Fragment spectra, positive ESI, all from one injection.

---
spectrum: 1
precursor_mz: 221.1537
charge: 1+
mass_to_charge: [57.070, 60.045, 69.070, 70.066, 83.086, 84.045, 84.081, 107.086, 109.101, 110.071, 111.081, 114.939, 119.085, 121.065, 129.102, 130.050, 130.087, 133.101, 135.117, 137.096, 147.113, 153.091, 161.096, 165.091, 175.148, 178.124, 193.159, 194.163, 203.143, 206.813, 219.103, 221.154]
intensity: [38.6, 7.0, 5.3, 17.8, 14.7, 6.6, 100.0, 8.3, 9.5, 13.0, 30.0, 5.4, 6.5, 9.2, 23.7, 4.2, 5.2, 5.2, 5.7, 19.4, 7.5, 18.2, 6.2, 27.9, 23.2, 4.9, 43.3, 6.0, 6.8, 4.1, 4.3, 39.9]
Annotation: Precursor loses CO to 193.159, CH2O2 to 175.148, C4H8 to 165.091, C5H8 to 153.091. Low-mass fragments fit 135.117 C10H15+, 133.101 C10H13+, 121.065 C8H9O+, 119.085 C9H11+, 111.081 C7H11O+, 109.101 C8H13+, 107.086 C8H11+, 84.081 C5H10N+, 83.086 C6H11+, 70.066 C4H8N+, 69.070 C5H9+, 57.070 C4H9+. Often a marker: 84.081 (lysine or pipecolate immonium), 70.066 (proline immonium); isomers are possible. Formula: undetermined. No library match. RT 42 s.

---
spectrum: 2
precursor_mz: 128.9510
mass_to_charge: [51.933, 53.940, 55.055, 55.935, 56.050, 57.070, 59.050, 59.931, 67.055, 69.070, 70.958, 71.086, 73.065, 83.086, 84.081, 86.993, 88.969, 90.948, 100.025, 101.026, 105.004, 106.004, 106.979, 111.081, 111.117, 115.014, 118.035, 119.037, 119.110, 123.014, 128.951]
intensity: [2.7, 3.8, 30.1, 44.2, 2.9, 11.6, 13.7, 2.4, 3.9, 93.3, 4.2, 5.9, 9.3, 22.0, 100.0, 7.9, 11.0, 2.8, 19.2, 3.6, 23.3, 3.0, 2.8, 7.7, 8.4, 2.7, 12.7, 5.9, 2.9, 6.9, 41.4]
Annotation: Formula: undetermined. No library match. RT 43 s.

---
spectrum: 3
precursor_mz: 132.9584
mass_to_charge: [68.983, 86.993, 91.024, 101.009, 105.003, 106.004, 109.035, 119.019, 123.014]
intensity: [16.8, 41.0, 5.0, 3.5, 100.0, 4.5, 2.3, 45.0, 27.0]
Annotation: Reads as inorganic or metal-containing ion. A better scan would help confirm this. Estimated probability 0.78. RT 44 s.

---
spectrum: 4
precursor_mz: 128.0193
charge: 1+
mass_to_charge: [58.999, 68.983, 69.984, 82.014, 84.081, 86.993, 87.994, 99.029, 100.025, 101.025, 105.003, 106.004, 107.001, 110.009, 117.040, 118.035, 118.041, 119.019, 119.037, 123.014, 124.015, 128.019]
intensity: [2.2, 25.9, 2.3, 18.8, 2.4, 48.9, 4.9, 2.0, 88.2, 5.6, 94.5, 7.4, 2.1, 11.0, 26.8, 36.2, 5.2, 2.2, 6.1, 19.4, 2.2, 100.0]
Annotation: Probably not a sample metabolite as such: magnesium adduct ion, MgC3H6NO3+. Estimated probability 0.73. RT 45 s.

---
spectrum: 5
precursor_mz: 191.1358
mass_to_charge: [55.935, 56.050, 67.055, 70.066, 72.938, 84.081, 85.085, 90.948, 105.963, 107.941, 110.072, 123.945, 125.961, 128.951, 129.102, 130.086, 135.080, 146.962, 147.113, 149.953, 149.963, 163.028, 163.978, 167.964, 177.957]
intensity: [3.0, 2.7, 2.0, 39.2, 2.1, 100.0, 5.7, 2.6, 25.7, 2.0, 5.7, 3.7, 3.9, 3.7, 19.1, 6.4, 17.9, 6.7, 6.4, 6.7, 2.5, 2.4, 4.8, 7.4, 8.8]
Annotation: Low-mass fragments fit 147.113 C6H15N2O2+. Formula: undetermined. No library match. RT 43 s.

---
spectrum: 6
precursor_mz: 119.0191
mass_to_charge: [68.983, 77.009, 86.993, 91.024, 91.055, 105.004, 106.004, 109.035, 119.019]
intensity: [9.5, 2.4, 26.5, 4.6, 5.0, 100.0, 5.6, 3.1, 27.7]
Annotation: Probably not a sample metabolite as such: magnesium adduct ion, MgC2H7O4+. Estimated probability 0.97. RT 44 s.

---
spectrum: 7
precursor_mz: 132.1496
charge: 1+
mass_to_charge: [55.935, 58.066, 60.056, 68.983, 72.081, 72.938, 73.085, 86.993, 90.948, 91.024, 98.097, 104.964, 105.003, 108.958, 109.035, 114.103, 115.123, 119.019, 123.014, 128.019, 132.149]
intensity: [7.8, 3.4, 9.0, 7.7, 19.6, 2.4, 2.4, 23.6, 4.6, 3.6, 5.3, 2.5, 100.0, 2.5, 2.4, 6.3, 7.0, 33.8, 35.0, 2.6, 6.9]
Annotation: C6H18N3+; most likely C6H17N3 as [M+H]+. No structure assigned. Much of the strong signal is not assigned to this ion. RT 44 s.

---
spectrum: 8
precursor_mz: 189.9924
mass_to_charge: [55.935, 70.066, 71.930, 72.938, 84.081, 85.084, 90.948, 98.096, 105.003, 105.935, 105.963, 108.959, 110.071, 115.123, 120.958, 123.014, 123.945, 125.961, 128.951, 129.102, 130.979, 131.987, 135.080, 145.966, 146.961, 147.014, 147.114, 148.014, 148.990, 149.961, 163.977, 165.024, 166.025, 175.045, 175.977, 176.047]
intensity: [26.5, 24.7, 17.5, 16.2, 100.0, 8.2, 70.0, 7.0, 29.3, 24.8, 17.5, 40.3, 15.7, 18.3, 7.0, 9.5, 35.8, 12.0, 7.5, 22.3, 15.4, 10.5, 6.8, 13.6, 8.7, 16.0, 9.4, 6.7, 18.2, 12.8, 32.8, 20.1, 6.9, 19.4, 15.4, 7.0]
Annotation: Reads as inorganic or metal-containing ion. Estimated probability 0.80. RT 44 s.

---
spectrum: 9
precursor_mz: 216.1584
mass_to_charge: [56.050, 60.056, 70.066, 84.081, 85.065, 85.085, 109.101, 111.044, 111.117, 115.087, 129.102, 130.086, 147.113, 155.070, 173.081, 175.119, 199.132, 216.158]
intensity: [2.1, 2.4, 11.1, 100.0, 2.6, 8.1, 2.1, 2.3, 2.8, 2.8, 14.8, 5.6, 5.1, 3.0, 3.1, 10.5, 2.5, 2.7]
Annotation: Low-mass fragments fit 147.113 C6H15N2O2+, 130.086 C6H12NO2+, 84.081 C5H10N+, 70.066 C4H8N+. Often a marker: 84.081 (lysine or pipecolate immonium); isomers are possible. Formula: undetermined. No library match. RT 43 s.

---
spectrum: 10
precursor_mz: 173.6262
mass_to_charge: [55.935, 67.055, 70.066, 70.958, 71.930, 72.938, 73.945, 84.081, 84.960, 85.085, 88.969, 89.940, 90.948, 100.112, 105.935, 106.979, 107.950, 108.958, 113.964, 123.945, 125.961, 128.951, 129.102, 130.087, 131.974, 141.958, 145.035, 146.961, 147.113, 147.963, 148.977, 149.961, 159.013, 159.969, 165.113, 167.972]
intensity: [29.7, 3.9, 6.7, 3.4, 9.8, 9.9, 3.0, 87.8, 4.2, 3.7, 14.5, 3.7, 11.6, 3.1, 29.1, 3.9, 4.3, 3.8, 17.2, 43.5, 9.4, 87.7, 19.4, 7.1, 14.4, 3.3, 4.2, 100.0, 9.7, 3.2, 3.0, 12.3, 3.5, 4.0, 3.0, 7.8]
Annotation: Reads as inorganic or metal-containing ion. Estimated probability 0.80. RT 44 s.

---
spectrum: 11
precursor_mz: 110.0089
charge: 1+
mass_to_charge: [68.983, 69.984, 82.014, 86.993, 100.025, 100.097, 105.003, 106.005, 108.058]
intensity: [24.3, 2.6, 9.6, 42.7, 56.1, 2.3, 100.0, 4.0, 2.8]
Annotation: Probably not a sample metabolite as such: magnesium adduct ion, MgC3H4NO2+. Estimated probability 0.96. RT 45 s.

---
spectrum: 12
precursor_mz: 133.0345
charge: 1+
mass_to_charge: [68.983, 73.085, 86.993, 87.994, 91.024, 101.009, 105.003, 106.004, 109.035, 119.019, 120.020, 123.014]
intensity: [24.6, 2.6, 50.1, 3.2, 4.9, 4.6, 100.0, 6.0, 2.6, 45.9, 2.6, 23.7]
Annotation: Probably not a sample metabolite as such: magnesium adduct ion, MgC3H9O4+. Estimated probability 0.97. RT 45 s.

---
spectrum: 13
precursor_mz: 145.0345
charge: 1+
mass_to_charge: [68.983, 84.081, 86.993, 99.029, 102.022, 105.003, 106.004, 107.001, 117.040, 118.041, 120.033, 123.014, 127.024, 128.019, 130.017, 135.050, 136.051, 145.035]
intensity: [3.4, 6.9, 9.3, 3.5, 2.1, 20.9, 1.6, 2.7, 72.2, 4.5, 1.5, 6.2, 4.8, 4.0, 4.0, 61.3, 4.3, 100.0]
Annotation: Probably not a sample metabolite as such: magnesium adduct ion, MgC4H9O4+. Estimated probability 0.58. RT 45 s.

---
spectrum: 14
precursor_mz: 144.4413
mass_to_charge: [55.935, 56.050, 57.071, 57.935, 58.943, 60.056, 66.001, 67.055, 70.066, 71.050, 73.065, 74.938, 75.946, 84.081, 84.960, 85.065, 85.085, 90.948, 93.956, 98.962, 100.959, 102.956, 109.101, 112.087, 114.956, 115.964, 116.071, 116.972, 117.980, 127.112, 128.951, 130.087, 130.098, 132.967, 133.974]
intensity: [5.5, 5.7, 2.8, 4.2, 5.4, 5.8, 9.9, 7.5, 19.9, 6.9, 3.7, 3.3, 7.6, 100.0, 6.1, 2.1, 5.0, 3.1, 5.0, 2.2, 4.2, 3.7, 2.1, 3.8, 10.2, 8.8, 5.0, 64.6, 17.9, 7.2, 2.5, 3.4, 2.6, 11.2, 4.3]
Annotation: Formula: undetermined. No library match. RT 43 s.

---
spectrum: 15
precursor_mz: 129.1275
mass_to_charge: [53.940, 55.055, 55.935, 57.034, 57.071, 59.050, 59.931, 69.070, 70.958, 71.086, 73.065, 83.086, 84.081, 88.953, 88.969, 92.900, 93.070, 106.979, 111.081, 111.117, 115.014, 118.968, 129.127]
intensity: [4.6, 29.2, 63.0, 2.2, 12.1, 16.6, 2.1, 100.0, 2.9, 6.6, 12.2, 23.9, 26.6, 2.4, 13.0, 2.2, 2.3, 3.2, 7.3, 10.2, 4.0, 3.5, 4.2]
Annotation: Precursor loses H2O to 111.117, C2H6O to 83.086, C4H8 to 73.065. Low-mass fragments fit 111.117 C8H15+, 84.081 C5H10N+, 83.086 C6H11+, 73.065 C4H9O+, 71.086 C5H11+, 69.070 C5H9+, 59.050 C3H7O+, 57.071 C4H9+, 55.055 C4H7+. Often a marker: 84.081 (lysine or pipecolate immonium); isomers are possible. Formula: undetermined. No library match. RT 43 s.

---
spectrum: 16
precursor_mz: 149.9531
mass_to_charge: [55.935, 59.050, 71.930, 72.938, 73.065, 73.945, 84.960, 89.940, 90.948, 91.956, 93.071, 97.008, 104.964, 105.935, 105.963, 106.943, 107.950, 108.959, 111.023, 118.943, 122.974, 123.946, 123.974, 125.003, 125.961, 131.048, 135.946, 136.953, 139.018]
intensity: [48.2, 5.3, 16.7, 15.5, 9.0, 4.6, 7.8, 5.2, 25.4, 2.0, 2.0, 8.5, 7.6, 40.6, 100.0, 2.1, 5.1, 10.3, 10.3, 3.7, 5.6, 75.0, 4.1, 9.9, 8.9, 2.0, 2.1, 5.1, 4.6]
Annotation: Reads as inorganic or metal-containing ion. Estimated probability 0.80. RT 43 s.

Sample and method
Organism: Pavona decussata
MS platform: ThermoTM Q-ExactiveTM mass spectrometer
Preparation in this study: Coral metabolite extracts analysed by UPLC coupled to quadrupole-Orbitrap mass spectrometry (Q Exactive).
This injection: material: coral
Dataset: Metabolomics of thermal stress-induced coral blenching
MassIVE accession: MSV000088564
